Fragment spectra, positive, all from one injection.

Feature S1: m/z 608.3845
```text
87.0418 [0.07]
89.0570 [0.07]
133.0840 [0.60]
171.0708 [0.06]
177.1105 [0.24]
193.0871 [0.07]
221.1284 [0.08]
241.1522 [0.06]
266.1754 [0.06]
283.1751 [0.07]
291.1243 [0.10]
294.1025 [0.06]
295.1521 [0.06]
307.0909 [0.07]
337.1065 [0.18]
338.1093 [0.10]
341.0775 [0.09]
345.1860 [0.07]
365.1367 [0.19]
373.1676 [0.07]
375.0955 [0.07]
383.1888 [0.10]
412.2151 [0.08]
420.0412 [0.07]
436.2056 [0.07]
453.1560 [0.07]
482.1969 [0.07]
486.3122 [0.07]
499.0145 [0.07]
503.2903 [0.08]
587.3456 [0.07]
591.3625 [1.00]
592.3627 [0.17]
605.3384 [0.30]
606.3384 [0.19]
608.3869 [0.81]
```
Composition C26H58NO14+; not identified further. A better scan would help confirm this. Retention 159 s.

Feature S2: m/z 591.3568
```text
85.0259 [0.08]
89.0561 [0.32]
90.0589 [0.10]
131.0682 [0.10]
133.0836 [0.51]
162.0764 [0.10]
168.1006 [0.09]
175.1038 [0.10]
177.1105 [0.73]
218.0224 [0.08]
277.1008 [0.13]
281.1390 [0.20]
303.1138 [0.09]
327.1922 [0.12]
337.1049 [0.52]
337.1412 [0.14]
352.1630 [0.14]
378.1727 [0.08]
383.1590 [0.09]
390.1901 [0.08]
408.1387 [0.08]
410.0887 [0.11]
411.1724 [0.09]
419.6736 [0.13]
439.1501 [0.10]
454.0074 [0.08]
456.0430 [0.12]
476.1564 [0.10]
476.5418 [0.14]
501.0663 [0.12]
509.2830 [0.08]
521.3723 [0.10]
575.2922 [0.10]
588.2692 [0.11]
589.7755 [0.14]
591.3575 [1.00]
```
[M+H]+ of C26H54O14, probably HO-PEG13-OH, OCCOCCOCCOCCOCCOCCOCCOCCOCCOCCOCCOCCOCCO. Retention 159 s.

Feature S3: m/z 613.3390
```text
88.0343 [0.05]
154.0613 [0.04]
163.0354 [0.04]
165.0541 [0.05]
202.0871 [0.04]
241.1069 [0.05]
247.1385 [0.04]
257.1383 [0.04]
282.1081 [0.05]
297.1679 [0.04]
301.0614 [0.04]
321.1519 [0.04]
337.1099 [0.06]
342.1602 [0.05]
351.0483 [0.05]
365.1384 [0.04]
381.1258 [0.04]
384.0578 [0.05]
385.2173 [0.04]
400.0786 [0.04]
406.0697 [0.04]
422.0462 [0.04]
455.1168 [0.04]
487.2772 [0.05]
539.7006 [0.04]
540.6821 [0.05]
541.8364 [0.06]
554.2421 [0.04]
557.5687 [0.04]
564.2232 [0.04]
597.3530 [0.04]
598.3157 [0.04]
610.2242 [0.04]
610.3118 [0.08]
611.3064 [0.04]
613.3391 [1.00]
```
Tentative composition C26H54NaO14+. Another ion of the same compound would help confirm this. Retention 160 s.

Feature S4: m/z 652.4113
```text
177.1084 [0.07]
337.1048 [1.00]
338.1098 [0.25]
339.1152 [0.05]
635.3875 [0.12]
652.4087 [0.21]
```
Tentative composition C28H62NO15+. Retention 161 s.

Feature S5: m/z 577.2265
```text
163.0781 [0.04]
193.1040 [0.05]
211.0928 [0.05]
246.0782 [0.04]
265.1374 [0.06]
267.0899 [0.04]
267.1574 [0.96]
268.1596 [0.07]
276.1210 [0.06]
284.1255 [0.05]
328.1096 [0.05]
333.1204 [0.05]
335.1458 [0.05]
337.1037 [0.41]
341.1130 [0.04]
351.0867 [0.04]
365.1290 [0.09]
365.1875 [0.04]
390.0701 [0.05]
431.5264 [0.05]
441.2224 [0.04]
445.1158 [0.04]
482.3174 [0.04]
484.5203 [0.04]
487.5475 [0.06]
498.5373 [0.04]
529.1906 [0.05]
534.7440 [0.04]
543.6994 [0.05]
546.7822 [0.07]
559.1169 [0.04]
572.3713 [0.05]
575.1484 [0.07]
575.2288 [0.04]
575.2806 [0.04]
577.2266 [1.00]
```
Tentatively Ssioriside, COc1cc(CC(CO)C(COC2OCC(O)C(O)C2O)Cc2cc(OC)c(O)c(OC)c2)cc(OC)c1O or a related isomer (C27H38O12, [M+Na]+). Likely class: Lignan glycosides. Another ion of the same compound would help confirm this. Retention 162 s.
Peaks:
211.0928: C9H16NaO4+
265.1374: C13H22NaO4+
337.1037: C18H18NaO5+
351.0867: C11H20NaO11+
577.2266: C27H38NaO12+ precursor

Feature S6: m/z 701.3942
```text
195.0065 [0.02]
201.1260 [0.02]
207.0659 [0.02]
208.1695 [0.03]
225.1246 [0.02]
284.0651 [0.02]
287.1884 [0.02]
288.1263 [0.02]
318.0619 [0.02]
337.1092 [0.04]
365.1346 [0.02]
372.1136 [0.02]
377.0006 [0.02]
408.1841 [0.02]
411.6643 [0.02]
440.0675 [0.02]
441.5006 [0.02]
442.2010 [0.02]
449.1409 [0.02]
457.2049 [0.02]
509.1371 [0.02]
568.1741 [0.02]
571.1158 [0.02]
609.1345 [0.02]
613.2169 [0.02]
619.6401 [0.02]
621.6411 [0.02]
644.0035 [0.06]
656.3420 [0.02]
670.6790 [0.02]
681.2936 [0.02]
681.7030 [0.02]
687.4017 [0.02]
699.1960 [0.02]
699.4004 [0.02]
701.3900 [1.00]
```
Composition C30H62NaO16+; not identified further. Another ion of the same compound would help confirm this. Retention 163 s.

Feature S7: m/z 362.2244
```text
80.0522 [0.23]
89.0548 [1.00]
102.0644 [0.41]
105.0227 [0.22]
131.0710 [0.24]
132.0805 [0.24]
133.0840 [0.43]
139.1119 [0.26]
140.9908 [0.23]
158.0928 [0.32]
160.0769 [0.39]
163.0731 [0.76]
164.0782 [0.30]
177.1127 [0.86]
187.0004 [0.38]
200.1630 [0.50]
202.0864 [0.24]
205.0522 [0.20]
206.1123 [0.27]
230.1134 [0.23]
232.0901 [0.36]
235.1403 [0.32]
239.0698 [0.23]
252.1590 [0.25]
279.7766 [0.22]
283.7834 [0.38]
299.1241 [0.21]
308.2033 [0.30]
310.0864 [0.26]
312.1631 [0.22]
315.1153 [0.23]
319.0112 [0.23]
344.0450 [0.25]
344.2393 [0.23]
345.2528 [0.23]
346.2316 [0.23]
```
By mass alone: 132.0805 C9H10N+, 102.0644 C3H8N3O+. Retention 166 s.

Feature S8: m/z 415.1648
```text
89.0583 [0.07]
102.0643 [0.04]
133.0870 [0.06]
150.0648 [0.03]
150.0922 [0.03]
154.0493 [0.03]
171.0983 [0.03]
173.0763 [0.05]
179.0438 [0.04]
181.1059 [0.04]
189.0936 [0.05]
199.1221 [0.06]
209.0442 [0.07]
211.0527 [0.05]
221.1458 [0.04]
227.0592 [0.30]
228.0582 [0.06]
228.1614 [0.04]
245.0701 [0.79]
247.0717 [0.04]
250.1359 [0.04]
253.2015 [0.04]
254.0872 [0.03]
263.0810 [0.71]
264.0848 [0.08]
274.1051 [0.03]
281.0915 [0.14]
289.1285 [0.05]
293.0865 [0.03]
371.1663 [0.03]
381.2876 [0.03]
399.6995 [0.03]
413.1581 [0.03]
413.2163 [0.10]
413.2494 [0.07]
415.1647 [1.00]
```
By mass alone: 102.0643 C3H8N3O+, 89.0583 C4H9O2+. Retention 168 s.

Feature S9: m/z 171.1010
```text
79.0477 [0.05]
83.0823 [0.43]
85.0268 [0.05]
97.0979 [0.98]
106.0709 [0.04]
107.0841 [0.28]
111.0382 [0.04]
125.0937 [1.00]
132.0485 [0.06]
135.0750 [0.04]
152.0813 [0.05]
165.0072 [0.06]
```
Composition C9H15O3+; not identified further. A better scan would help confirm this. Retention 168 s.

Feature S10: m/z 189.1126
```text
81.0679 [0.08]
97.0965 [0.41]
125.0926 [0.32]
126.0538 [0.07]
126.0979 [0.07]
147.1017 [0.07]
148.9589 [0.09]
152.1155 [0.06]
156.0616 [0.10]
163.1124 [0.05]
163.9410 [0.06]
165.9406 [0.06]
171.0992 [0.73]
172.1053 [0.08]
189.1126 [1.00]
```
Composition C9H17O4+; not identified further. A better scan would help confirm this. Retention 169 s.

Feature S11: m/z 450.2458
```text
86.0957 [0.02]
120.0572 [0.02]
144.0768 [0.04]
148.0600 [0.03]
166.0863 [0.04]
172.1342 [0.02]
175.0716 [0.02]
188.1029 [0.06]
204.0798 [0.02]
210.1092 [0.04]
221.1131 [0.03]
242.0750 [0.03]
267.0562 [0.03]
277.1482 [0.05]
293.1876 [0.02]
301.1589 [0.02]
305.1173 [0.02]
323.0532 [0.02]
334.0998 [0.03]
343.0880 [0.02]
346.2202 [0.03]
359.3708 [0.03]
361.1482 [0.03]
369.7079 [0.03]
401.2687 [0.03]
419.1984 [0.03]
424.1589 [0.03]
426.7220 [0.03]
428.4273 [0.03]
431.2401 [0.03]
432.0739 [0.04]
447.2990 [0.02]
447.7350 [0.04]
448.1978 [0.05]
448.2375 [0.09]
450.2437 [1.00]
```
By mass alone: 172.1342 C9H18NO2+, 86.0957 C5H12N+. Possible markers: 86.0957 (leucine or isoleucine immonium). Retention 171 s.

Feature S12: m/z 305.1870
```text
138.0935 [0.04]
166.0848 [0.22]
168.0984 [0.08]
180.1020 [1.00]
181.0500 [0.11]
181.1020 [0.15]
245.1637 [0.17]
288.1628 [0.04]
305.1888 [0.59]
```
Neutral losses: C2H4O2 to 245.1637. Tentative formulas, best first: C17H25N2O3+ (score 0.66, explains 55%). The first would be C17H24N2O3 as [M+H]+. Assuming C17H25N2O3+: main product ions: 245.1637 C15H21N2O+, 181.1020 C14H13+, 180.1020 C10H14NO2+, 166.0848 C9H12NO2+. Retention 171 s.

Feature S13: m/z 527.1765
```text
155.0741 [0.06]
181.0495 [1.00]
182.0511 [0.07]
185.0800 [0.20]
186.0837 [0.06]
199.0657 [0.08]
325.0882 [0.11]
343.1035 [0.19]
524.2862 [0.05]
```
Tentatively COc1cc(C(=O)OCC2OC(Oc3cc(OC)c(OC)c(OC)c3)C(O)C(O)C2O)cc(OC)c1O or a related isomer (C24H30O13, [M+H]+). Likely class: Tannins. Retention 172 s.
Peaks:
181.0495: C9H9O4+
185.0800: C9H13O4+
325.0882: C15H17O8+
343.1035: C15H19O9+
Ranked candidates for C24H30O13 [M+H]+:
COc1cc(C(=O)OCC2OC(Oc3cc(OC)c(OC)c(OC)c3)C(O)C(O)C2O)cc(OC)c1O, p=0.12
COc1cc(OC)c(OC2OC(COC(=O)c3cc(OC)c(O)c(OC)c3)C(O)C(O)C2O)c(OC)c1 (in silico), p=0.04
something else, p=0.84

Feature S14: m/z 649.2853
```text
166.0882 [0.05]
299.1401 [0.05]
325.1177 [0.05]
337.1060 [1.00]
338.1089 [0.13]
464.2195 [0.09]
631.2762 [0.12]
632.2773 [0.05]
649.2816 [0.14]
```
Neutral losses: H2O to 631.2762. Tentative formulas, best first: C32H40F3N4O7+ (score 0.85, explains 91%); C34H41N4O9+ (score 0.14, explains 86%). The first would be C32H39F3N4O7 as [M+H]+. Assuming C32H40F3N4O7+: assigned ions: 631.2762 C32H38F3N4O6+, 166.0882 C6H13FNO3+. Retention 172 s.

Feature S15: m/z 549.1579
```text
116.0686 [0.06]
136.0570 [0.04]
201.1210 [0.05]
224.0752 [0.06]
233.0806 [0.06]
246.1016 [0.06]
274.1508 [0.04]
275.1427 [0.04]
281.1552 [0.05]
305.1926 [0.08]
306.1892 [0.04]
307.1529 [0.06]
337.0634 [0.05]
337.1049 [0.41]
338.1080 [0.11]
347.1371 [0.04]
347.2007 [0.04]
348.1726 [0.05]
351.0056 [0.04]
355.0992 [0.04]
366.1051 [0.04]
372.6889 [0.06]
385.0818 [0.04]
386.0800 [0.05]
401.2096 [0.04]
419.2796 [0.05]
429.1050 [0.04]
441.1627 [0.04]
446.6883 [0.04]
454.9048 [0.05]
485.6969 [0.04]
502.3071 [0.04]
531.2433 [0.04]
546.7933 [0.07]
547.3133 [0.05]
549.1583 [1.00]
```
Composition C24H30NaO13+; not identified further. Another ion of the same compound would help confirm this. Retention 173 s.

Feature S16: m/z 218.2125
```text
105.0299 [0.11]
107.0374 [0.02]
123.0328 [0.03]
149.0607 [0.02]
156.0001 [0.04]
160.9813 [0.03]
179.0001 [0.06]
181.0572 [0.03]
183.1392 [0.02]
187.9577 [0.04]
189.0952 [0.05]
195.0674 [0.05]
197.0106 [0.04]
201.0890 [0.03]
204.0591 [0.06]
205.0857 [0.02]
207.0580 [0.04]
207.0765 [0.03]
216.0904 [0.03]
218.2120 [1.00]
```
Tentative composition C12H28NO2+. A better scan would help confirm this. Retention 173 s.

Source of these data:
Sample origin: Homo sapiens
Instrument: maXis
This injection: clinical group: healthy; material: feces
Dataset: DrugMetabolism
Repository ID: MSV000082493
